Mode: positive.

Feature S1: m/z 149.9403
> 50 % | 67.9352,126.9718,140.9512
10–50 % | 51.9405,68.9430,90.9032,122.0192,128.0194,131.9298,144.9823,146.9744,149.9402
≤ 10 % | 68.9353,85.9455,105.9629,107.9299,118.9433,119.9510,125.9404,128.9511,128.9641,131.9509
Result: Reads as inorganic or metal-containing ion. RT = 12.0 min

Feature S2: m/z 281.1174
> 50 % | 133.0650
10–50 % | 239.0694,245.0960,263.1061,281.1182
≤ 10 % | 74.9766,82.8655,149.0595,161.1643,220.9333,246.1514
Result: Ion formula C18H17O3+; adduct and structure open. RT = 4.2 min.
Ranked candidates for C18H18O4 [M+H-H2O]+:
Enterolactone, O=C1OCC(Cc2cccc(O)c2)C1Cc1cccc(O)c1 (30%)
something else (70%)
Assigned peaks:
133.0650 C9H9O+
149.0595 C9H9O2+
239.0694 C15H11O3+ (C3H6 lost)
245.0960 C18H13O+ (2 H2O lost)
263.1061 C18H15O2+ (H2O lost)
281.1182 C18H17O3+ (precursor)

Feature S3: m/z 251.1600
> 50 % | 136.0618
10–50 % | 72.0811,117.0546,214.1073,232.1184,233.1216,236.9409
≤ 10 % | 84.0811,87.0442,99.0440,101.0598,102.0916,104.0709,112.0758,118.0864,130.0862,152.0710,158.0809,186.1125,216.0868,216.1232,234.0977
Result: Ion formula C10H23N2O5+; adduct and structure open. Another ion of the same compound would help confirm this. RT = 0.3 min

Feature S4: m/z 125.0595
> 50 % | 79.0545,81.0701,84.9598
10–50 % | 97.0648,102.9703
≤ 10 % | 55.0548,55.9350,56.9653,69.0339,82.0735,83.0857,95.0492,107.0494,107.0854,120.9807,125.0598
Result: Ion formula probably C7H9O2+. RT = 2.9 min.
Assigned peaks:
55.0548 C4H7+ (C3H2O2 lost)
79.0545 C6H7+ (CH2O2 lost)
81.0701 C6H9+ (CO2 lost)
95.0492 C6H7O+ (CH2O lost)
97.0648 C6H9O+ (CO lost)
107.0494 C7H7O+ (H2O lost)
125.0598 C7H9O2+ (precursor)

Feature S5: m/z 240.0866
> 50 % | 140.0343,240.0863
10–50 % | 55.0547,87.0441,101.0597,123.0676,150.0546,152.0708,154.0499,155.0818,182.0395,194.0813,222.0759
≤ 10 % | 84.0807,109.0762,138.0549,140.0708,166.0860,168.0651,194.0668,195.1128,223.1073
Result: C11H14NO5+; most likely C11H13NO5 as [M+H]+. No structure assigned. RT = 0.4 min.
Assigned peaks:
55.0547 C4H7+
84.0807 C5H10N+
87.0441 C4H7O2+
101.0597 C5H9O2+
123.0676 C7H9NO+•
138.0549 C7H8NO2+
140.0343 C6H6NO3+
140.0708 C7H10NO2+
150.0546 C8H8NO2+ (C3H6O3 lost)
152.0708 C8H10NO2+ (C3H4O3 lost)
154.0499 C7H8NO3+ (C4H6O2 lost)
166.0860 C9H12NO2+ (C2H2O3 lost)
168.0651 C8H10NO3+ (C3H4O2 lost)
194.0813 C10H12NO3+ (CH2O2 lost)
222.0759 C11H12NO4+ (H2O lost)
240.0863 C11H14NO5+ (precursor)

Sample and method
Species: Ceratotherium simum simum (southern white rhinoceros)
Instrument: Q Exactive
Sex: female
Health: healthy
Material: feces
Latitude and longitude as deposited: 32.88 N, 117.23 W
Method: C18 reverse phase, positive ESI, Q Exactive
Setting: zoo
Extract: methanol-water (1:1)
Project: SD Zoo - Rhino fecal samples 2019
Tags: Rhino, fecal
